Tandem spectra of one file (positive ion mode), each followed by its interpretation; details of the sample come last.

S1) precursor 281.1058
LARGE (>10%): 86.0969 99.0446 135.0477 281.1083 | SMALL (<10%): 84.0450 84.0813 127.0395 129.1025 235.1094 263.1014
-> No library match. No formula scored well. Losses from the precursor: C6H10O4 to 135.0477. Fragments with one fitting formula: 129.1025 C6H13N2O+, 99.0446 C5H7O2+, 86.0969 C5H12N+, 84.0813 C5H10N+, 84.0450 C4H6NO+. Commonly read as 86.0969 (leucine or isoleucine immonium), 84.0813 (lysine or pipecolate immonium), 84.0450 (glutamate or glutamine fragment), though other structures fit. RT 0.7 min.

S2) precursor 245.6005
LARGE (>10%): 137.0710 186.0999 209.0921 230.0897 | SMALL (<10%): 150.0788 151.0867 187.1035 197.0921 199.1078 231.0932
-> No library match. No formula scored well. RT 0.8 min.

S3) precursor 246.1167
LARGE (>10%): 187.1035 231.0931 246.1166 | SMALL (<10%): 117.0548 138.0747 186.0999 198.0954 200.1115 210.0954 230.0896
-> Composition C10H17N2O5+; not identified further. What was isolated is the M+1 isotope of that ion. RT 0.8 min.

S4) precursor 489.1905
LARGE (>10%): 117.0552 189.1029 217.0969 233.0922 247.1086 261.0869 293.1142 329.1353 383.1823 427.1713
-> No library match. Formula candidates: C21H33N2O9S+ 0.53. If C21H33N2O9S+: fragment formulas: 427.1713 C19H27N2O9+, 383.1823 C18H27N2O7+, 329.1353 C14H21N2O7+, 293.1142 C14H17N2O5+, 261.0869 C13H13N2O4+, 247.1086 C13H15N2O3+, 233.0922 C12H13N2O3+, 217.0969 C12H13N2O2+, 189.1029 C11H13N2O+, 117.0552 C5H9O3+. RT 1.1 min.

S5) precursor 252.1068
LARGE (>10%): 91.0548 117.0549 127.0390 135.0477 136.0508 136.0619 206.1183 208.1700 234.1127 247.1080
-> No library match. No formula scored well. Fragments with one fitting formula: 117.0549 C5H9O3+, 91.0548 C7H7+. Commonly read as 91.0548 (benzyl or tropylium), though other structures fit. RT 1.2 min.

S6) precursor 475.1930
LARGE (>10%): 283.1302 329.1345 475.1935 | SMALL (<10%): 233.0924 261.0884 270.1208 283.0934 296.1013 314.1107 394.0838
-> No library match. Formula candidates: C20H31N2O11+ 0.63. If right, neutral C20H30N2O11, [M+H]+. If C20H31N2O11+: peaks explained: 329.1345 C14H21N2O7+, 283.1302 C13H19N2O5+, 283.0934 C12H15N2O6+, 261.0884 C13H13N2O4+, 233.0924 C12H13N2O3+. RT 1.2 min.

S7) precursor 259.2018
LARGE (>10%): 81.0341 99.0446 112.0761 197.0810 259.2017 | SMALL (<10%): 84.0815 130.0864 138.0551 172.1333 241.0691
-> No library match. No formula scored well. Fragments with one fitting formula: 112.0761 C6H10NO+, 99.0446 C5H7O2+. RT 1.3 min.

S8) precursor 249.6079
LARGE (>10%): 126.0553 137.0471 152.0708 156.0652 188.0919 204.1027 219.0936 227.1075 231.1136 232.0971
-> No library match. No formula scored well. RT 1.8 min.

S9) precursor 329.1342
LARGE (>10%): 98.9846 283.1303 [C13H19N2O5+] 329.1354 [C14H21N2O7+ (precursor)] | SMALL (<10%): 197.0932 [C9H13N2O3+] 225.1243 [C11H17N2O3+] 239.1037 [C11H15N2O4+] 268.1053 [C12H16N2O5+•] 269.1151 283.0927 [C12H15N2O6+] 296.1008 [C13H16N2O6+•]
-> Tentatively CC=C(NC1=C(OC)C(=NCC(=O)O)CC(O)(CO)C1)C(=O)O (C14H20N2O7, [M+H]+). Confidence 0.63. RT 2.0 min.
Possible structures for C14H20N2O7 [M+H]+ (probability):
- CC=C(NC1=C(OC)C(=NCC(=O)O)CC(O)(CO)C1)C(=O)O, p=63%
- COC1=C(NCC(=O)O)CC(=CO)C=C1NC(C(=O)O)C(C)O, p=12%
- none of these, p=25%

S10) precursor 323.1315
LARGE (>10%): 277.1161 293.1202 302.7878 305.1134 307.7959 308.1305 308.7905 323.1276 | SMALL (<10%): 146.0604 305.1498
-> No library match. No formula scored well. RT 2.3 min.

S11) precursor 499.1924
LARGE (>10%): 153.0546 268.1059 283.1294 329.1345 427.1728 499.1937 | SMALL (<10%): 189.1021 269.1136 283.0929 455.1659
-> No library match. Formula candidates: C22H31N2O11+ 0.62. If right, neutral C22H30N2O11, [M+H]+. If C22H31N2O11+: fragment formulas: 455.1659 C20H27N2O10+, 427.1728 C19H27N2O9+, 329.1345 C14H21N2O7+, 283.1294 C13H19N2O5+, 283.0929 C12H15N2O6+, 269.1136 C12H17N2O5+, 189.1021 C11H13N2O+, 153.0546 C8H9O3+. RT 2.3 min.

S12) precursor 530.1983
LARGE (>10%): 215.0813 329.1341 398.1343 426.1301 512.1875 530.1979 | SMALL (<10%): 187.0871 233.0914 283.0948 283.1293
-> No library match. No formula scored well. RT 2.3 min.

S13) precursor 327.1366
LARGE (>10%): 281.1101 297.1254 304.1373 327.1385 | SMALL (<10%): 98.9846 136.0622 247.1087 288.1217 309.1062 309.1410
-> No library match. No formula scored well. Fragments with one fitting formula: 136.0622 C5H6N5+. Commonly read as 136.0622 (protonated adenine), though other structures fit. RT 2.4 min.

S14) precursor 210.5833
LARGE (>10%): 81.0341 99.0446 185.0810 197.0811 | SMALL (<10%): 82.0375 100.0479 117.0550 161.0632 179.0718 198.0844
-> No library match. No formula scored well. RT 2.4 min.

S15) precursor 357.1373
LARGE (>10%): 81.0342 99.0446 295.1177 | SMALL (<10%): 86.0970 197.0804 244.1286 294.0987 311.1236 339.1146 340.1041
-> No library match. No formula scored well. Fragments with one fitting formula: 99.0446 C5H7O2+, 81.0342 C5H5O+. RT 2.4 min.

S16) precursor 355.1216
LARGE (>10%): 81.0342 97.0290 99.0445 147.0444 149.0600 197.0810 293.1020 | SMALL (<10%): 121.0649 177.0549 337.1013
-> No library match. Formula candidates: C17H23O6S+ 0.31. Fragments with one fitting formula: 121.0649 C8H9O+, 99.0445 C5H7O2+, 97.0290 C5H5O2+, 81.0342 C5H5O+. RT 2.9 min.

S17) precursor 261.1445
LARGE (>10%): 81.0342 [C5H5O+] 84.0450 [C4H6NO+] 86.0971 [C5H12N+] 99.0446 [C5H7O2+] 132.1021 [C6H14NO2+] 197.0810 [C10H13O4+] 199.0862 | SMALL (<10%): 82.0375 198.1126 [C10H16NO3+] 244.1180 [C11H18NO5+]
-> [M+H]+ of C11H20N2O5; probably gamma-Glutamylleucine, CC(C)CC(NC(=O)CCC(N)C(=O)O)C(=O)O or a near isomer. Confidence 0.77. RT 3.0 min.
Possible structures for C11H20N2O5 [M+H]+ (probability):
- gamma-Glutamylleucine, CC(C)CC(NC(=O)CCC(N)C(=O)O)C(=O)O, p=29%
- CC(C)CC(NC(CCC(N)=O)C(=O)O)C(=O)O, p=6%
- gamma-Glu-Ile, CCC(C)C(NC(=O)CCC(N)C(=O)O)C(=O)O, p=5%
- none of these, p=60%

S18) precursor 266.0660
LARGE (>10%): 139.0391 [C7H7O3+] 178.0500 [C9H8NO3+] 248.1273 266.0662 [C12H12NO6+ (precursor)] | SMALL (<10%): 91.0548 [C7H7+] 206.1540 220.0961 230.1169 248.0912 248.1685
-> C12H12NO6+; most likely C12H11NO6 as [M+H]+. No structure assigned. Confidence 0.77. RT 3.4 min.
Possible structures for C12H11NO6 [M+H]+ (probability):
- Nitecapone, CC(=O)C(=Cc1cc(O)c(O)c([N+](=O)[O-])c1)C(C)=O, p=14%
- none of these, p=86%

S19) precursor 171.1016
LARGE (>10%): 83.0861 [C6H11+] 93.0704 [C7H9+] 97.0653 [C6H9O+] 100.1125 107.0859 [C8H11+] 111.0443 [C6H7O2+] 111.0808 [C7H11O+] 125.0963 [C8H13O+] 153.0910 [C9H13O2+] 171.1010 [C9H15O3+ (precursor)]
-> C9H15O3+; most likely C9H14O3 as [M+H]+. No structure assigned. Confidence 0.90. RT 4.4 min.

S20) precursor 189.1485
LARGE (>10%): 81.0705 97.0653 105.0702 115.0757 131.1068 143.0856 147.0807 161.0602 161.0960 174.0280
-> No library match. No formula scored well. Fragments with one fitting formula: 131.1068 C7H15O2+, 115.0757 C6H11O2+. RT 4.7 min.

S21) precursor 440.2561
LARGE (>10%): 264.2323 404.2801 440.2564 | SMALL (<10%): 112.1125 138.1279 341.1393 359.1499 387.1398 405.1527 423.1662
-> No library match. No formula scored well. Losses from the precursor: HCl to 404.2801. Fragments with one fitting formula: 138.1279 C9H16N+, 112.1125 C7H14N+. RT 5.2 min.

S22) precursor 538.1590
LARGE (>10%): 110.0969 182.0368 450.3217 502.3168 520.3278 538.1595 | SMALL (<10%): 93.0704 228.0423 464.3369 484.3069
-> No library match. No formula scored well. Fragments with one fitting formula: 110.0969 C7H12N+, 93.0704 C7H9+. RT 6.0 min.

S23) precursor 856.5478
LARGE (>10%): 87.0447 [C4H7O2+] 89.0603 [C4H9O2+] 99.0810 [C6H11O+] 133.0861 [C6H13O3+] 177.1123 [C8H17O4+] | SMALL (<10%): 81.0706 [C6H9+] 113.0965 [C7H13O+] 117.0916 131.0708 [C6H11O3+] 143.1071 [C8H15O2+]
-> Tentative composition C38H82NO19+. Confidence 0.66. RT 6.0 min.
Possible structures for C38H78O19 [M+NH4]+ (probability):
- CCC(CO)(COCCOCCOCCOCCOCCOCCOCCOCCO)COCCOCCOCCOCCOCCOCCOCCOCCO (in silico), p=8%
- OCCOCCOCCOCCOCCOCCOCCOCCOCCCCOCCOCCOCCOCCOCCOCCOCCOCCOCCO, p=4%
- none of these, p=88%

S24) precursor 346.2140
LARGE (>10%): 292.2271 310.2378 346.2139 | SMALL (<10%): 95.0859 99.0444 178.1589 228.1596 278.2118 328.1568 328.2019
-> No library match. No formula scored well. Losses from the precursor: HCl to 310.2378. Fragments with one fitting formula: 95.0859 C7H11+. RT 6.1 min.

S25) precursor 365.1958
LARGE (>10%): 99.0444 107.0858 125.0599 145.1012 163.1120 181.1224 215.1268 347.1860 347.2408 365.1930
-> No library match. No formula scored well. Losses from the precursor: H2O to 347.1860. Fragments with one fitting formula: 163.1120 C11H15O+, 145.1012 C11H13+, 125.0599 C7H9O2+, 107.0858 C8H11+, 99.0444 C5H7O2+. RT 6.1 min.

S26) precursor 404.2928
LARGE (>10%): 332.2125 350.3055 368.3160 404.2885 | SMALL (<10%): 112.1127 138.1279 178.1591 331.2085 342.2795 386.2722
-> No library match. No formula scored well. Losses from the precursor: HCl to 368.3160. Fragments with one fitting formula: 138.1279 C9H16N+, 112.1127 C7H14N+. RT 6.2 min.

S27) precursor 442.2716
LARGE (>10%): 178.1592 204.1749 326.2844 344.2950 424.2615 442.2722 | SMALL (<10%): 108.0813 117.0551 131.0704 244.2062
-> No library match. Formula candidates: C23H41NO5P+ 0.71; C24H41ClNO4+ 0.12. If right, neutral C23H40NO5P, [M+H]+. If C23H41NO5P+: main product ions: 424.2615 C23H39NO4P+, 344.2950 C23H38NO+, 244.2062 C17H26N+, 204.1749 C14H22N+, 178.1592 C12H20N+, 108.0813 C7H10N+. Losses from the precursor: H2O to 424.2615, H3PO4 to 344.2950. RT 6.3 min.

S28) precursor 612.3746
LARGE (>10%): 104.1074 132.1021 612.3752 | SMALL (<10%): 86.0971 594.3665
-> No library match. Formula candidates: C32H54NO10+ 0.86. If C32H54NO10+: main product ions: 594.3665 C32H52NO9+, 132.1021 C6H14NO2+, 104.1074 C5H14NO+, 86.0971 C5H12N+. RT 6.7 min.

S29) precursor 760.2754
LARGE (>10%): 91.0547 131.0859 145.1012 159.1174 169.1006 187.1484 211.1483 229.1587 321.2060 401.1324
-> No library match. No formula scored well. Fragments with one fitting formula: 159.1174 C12H15+, 145.1012 C11H13+, 131.0859 C10H11+, 91.0547 C7H7+. RT 7.1 min.

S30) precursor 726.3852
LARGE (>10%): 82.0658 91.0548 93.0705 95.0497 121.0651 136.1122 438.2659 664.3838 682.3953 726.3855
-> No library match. Formula candidates: C40H56NO11+ 0.57. If right, neutral C40H55NO11, [M+H]+. If C40H56NO11+: fragments: 682.3953 C39H56NO9+, 438.2659 C27H36NO4+, 136.1122 C9H14N+, 121.0651 C8H9O+, 95.0497 C6H7O+, 93.0705 C7H9+, 91.0548 C7H7+, 82.0658 C5H8N+. Losses from the precursor: CO2 to 682.3953. RT 8.2 min.

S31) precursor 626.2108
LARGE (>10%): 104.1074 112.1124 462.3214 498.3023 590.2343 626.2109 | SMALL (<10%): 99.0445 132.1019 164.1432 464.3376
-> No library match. No formula scored well. Losses from the precursor: HCl to 590.2343. Fragments with one fitting formula: 164.1432 C11H18N+, 112.1124 C7H14N+, 104.1074 C5H14NO+, 99.0445 C5H7O2+. Commonly read as 104.1074 (choline), though other structures fit. RT 8.2 min.

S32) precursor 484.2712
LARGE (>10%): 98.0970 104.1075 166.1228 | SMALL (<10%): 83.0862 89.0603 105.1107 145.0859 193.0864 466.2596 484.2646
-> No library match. Formula candidates: C28H38NO6+ 0.50; C25H42NO6S+ 0.24. If C28H38NO6+: fragments: 466.2596 C28H36NO5+, 166.1228 C10H16NO+, 104.1075 C5H14NO+, 98.0970 C6H12N+, 83.0862 C6H11+. RT 9.0 min.

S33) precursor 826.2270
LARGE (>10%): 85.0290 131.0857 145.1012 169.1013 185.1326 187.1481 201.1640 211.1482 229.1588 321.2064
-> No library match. No formula scored well. Fragments with one fitting formula: 169.1013 C13H13+, 145.1012 C11H13+, 131.0857 C10H11+, 85.0290 C4H5O2+. RT 9.0 min.

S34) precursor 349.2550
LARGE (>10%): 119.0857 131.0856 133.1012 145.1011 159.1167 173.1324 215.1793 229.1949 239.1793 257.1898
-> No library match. Formula candidates: C22H37OS+ 0.41. Fragments with one fitting formula: 173.1324 C13H17+, 159.1167 C12H15+, 145.1011 C11H13+, 133.1012 C10H13+, 131.0856 C10H11+, 119.0857 C9H11+. RT 9.6 min.

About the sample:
Source given for the study: environmental samples
MS platform: Q Exactive
Preparation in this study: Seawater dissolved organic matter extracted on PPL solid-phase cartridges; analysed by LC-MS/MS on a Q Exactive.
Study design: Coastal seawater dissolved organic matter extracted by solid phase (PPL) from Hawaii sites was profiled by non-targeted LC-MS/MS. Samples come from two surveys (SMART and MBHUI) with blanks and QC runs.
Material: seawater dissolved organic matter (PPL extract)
Setting: coastal survey (SMART)
Extract: PPL solid phase extraction
Dataset: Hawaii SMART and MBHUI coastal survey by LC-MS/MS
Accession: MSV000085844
